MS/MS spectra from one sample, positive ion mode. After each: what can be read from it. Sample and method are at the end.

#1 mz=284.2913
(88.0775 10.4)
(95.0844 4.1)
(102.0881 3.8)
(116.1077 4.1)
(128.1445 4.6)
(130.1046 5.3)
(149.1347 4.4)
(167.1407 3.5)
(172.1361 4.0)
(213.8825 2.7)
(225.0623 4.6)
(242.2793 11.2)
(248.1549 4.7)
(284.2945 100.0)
Losses from the precursor: C2H2O to 242.2793. Eluted at 469 s.

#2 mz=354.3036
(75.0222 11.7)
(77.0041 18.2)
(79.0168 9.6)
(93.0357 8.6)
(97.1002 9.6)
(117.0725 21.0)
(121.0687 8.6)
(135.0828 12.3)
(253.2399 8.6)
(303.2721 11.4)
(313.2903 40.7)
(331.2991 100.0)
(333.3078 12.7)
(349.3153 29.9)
Small ions: 97.1002 C7H13+. Eluted at 476 s.

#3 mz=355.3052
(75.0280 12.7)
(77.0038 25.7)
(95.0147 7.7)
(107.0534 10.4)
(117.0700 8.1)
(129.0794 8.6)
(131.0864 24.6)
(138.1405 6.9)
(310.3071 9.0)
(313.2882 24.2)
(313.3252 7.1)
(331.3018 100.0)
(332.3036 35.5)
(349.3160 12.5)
Small ions: 117.0700 C9H9+. Eluted at 477 s.

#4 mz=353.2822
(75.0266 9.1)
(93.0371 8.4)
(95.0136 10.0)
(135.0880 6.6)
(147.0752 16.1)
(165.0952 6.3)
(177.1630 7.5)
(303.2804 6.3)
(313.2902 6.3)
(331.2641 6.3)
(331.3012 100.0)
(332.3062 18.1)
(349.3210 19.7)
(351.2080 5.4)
Small ions: 147.0752 C5H11N2O3+, 95.0136 C5H3O2+. Eluted at 479 s.

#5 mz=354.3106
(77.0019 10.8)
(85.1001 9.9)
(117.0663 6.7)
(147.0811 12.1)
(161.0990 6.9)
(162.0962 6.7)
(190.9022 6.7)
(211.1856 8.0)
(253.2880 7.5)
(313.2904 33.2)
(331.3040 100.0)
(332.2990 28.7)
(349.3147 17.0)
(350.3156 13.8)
Small ions: 85.1001 C6H13+. Eluted at 480 s.

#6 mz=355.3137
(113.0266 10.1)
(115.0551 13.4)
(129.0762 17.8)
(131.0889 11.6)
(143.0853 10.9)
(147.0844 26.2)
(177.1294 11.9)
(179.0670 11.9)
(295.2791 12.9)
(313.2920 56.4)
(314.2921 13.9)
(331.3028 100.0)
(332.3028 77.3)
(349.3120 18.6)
Small ions: 143.0853 C11H11+. Eluted at 483 s.

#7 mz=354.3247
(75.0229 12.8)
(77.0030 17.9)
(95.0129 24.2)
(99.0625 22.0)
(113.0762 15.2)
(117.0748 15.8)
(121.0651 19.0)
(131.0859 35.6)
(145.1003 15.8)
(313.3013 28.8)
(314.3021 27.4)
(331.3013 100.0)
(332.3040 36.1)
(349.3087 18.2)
Small ions: 145.1003 C11H13+, 131.0859 C10H11+, 121.0651 C8H9O+, 95.0129 C5H3O2+. Eluted at 490 s.

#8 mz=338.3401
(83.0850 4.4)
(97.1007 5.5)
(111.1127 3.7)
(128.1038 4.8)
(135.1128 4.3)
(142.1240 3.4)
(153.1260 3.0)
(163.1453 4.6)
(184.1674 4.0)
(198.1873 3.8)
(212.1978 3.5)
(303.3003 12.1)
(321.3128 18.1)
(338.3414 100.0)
Tentative composition C22H44NO+. Eluted at 506 s.

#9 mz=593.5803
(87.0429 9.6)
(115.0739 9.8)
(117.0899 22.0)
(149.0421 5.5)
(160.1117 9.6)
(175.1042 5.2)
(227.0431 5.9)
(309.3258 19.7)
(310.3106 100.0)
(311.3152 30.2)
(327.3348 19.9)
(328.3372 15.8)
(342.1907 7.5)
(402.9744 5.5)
Small ions: 160.1117 C11H14N+, 87.0429 C4H7O2+. Eluted at 514 s.

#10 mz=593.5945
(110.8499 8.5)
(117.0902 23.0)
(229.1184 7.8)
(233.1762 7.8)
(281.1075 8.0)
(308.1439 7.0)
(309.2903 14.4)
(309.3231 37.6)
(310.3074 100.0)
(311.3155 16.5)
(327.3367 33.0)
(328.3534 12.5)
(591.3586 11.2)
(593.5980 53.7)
Tentative composition C38H77N2O2+. This scan alone may not settle the call. Eluted at 517 s.

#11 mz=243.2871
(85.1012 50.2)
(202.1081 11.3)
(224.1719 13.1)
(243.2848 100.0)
Tentative composition C16H36N+. What was isolated is the M+1 isotope of that ion. Eluted at 519 s.

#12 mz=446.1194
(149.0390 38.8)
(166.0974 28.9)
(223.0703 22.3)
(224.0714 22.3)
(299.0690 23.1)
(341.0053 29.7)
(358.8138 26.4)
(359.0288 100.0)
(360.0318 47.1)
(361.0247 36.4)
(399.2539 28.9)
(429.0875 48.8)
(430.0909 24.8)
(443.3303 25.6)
Not annotated. Eluted at 521 s.

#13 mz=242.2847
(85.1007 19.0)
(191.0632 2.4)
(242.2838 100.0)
Ion formula C16H36N+; adduct and structure open. This scan alone may not settle the call. Eluted at 522 s.

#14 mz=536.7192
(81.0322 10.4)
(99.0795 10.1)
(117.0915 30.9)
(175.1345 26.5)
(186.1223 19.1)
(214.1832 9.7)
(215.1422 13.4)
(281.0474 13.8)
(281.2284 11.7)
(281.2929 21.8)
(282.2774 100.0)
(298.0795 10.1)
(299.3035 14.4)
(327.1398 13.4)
Small ions: 117.0915 C6H13O2+. Eluted at 526 s.

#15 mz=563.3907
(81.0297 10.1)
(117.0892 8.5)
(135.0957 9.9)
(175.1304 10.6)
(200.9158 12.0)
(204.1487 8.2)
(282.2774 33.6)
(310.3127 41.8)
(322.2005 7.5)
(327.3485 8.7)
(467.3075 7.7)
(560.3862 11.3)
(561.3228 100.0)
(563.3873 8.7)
Tentative composition C33H55O7+. This scan alone may not settle the call. Some main peaks are unassigned, so the spectrum may be mixed. Eluted at 537 s.

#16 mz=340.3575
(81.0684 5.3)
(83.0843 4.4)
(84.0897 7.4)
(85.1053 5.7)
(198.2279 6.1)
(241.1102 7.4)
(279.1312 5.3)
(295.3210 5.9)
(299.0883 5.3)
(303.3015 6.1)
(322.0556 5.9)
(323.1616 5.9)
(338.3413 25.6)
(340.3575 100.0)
Tentative composition C22H46NO+. Eluted at 538 s.

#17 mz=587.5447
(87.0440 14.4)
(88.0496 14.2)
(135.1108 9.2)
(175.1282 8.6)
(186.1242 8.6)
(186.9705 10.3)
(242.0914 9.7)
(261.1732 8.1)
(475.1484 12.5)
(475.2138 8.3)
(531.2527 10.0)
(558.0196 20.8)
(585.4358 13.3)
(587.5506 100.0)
Tentative composition C36H72N2NaO2+. This ion alone may not settle the call. Eluted at 548 s.

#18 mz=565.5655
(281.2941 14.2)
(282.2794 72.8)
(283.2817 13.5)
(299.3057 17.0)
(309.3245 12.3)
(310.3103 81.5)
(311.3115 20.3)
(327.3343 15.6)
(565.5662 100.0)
Likely N-[2-(hexadecanoylamino)ethyl]octadecanamide, CCCCCCCCCCCCCCCCCC(=O)NCCNC(=O)CCCCCCCCCCCCCCC or a close isomer (C36H72N2O2, [M+H]+). Likely class: Fatty Acyls. Eluted at 551 s.
Candidates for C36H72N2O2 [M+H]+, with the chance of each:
  0.73 N-[2-(hexadecanoylamino)ethyl]octadecanamide, CCCCCCCCCCCCCCCCCC(=O)NCCNC(=O)CCCCCCCCCCCCCCC
  0.27 something else

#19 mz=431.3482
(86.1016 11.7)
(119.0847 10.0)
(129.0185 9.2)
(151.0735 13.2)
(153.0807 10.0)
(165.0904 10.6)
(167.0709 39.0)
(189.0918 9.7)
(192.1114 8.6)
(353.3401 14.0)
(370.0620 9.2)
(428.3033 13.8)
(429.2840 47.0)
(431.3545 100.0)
Small ions: 167.0709 C9H11O3+, 129.0185 C5H5O4+, 119.0847 C9H11+. Eluted at 557 s.

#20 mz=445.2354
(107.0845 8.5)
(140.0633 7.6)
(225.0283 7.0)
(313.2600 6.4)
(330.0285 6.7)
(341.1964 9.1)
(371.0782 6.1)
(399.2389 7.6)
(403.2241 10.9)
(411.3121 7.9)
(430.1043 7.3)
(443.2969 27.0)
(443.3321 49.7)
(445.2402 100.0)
Losses from the precursor: C2H2O to 403.2241. Small ions: 107.0845 C8H11+. Eluted at 557 s.

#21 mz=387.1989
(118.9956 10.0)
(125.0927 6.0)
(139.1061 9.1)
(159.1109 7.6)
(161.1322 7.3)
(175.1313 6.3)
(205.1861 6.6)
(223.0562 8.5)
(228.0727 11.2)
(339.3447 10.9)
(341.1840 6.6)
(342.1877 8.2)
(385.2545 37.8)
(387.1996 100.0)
Small ions: 161.1322 C12H17+. Eluted at 567 s.

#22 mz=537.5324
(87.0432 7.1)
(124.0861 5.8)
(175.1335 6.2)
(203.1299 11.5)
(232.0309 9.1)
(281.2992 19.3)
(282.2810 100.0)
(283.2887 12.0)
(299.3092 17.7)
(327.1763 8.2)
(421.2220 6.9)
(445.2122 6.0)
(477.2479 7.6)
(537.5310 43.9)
Tentative composition C34H69N2O2+. This scan alone may not settle the call. Eluted at 568 s.

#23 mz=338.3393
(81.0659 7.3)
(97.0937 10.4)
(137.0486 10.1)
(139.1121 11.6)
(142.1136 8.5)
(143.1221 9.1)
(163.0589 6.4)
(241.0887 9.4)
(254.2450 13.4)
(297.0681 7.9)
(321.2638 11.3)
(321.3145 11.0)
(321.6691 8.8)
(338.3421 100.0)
Tentative composition C22H44NO+. This scan alone may not settle the call. Eluted at 570 s.

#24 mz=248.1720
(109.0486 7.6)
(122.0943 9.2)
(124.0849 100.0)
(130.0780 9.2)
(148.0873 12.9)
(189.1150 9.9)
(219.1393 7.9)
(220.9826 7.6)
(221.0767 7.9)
Tentative composition C16H23O2+. What was isolated is the M+1 isotope of that ion. Eluted at 575 s.

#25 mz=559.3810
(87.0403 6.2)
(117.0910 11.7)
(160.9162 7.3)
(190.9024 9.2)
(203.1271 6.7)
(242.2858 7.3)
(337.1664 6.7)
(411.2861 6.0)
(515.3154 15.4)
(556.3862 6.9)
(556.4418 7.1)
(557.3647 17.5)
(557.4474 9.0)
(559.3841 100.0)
Small ions: 117.0910 C6H13O2+. Eluted at 577 s.

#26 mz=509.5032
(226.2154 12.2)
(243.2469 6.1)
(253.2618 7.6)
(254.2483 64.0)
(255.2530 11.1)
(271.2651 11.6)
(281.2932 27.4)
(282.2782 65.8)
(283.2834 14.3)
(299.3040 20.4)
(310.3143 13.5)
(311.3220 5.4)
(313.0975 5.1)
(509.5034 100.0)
Tentative composition C32H65N2O2+. Eluted at 586 s.

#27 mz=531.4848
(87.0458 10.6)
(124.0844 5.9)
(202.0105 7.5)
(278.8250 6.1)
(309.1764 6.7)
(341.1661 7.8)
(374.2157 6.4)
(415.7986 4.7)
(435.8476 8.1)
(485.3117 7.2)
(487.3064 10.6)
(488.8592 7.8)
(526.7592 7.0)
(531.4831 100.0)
Ion formula C32H64N2NaO2+; adduct and structure open. This ion alone may not settle the call. Eluted at 587 s.

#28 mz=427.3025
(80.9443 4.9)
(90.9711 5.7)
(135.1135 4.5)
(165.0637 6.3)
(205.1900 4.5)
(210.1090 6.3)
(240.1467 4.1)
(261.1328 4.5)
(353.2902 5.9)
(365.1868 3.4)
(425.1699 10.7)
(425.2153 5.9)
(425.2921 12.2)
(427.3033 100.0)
Tentative composition C22H44NaO6+. This scan alone may not settle the call. Eluted at 588 s.

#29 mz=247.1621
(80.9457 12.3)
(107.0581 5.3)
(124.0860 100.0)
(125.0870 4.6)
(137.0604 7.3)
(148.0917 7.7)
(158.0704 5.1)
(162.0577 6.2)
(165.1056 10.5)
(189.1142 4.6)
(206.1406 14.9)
The ion at 124.0860 would be the monomer if this is a proton-bound dimer. Small ions: 124.0860 C6H10N3+. Eluted at 591 s.

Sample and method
Instrument: maXis
Study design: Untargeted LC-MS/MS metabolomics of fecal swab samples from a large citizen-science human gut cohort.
This injection: run type: blank
Title: AmericanGut3K dataset
